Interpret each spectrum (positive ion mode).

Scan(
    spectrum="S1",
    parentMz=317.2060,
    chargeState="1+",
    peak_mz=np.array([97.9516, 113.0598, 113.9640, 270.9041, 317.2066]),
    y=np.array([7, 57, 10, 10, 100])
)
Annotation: Best ion formula, uncertain: C15H29N2O5+. Retention 441 s.

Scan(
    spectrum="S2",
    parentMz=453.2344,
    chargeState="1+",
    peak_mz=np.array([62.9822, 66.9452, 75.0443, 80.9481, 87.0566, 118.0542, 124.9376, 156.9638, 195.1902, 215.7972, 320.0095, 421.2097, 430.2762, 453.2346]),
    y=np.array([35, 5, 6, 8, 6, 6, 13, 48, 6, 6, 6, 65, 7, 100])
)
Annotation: Neutral losses: CH4O to 421.2097. Small ions: 75.0443 C3H7O2+. Retention 448 s.

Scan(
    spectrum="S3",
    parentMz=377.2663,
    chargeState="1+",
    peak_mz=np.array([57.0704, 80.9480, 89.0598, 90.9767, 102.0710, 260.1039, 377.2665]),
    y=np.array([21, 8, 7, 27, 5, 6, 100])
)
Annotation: Best ion formula, uncertain: C21H38NaO4+. Retention 453 s.

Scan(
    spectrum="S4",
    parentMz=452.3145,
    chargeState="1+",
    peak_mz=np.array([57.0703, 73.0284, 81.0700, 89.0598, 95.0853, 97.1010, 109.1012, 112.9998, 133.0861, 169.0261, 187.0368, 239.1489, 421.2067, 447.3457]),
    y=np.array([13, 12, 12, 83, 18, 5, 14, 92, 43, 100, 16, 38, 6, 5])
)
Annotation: Fragments: 169.0261 C4H10O5P+, 112.9998 CH6O4P+. Best ion formula, uncertain: C22H47NO6P+. Retention 459 s.

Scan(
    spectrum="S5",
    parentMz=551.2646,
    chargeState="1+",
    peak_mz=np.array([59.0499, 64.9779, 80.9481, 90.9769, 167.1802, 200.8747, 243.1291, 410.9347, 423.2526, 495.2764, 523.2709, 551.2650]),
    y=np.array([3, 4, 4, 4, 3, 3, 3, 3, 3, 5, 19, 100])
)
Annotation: Neutral losses: CO to 523.2709. Small ions: 167.1802 C12H23+, 59.0499 C3H7O+. Retention 462 s.

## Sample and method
Organism or sample type: Mus musculus
MS platform: Q Exactive
Preparation in this study: Mouse feces extracts analysed by C18 reversed-phase UHPLC on a Thermo Q Exactive, positive polarity LC-MS/MS.
Genotype: wild type
Medium: normal chow diet
Material: feces
Title: SEED - Fpr1
MassIVE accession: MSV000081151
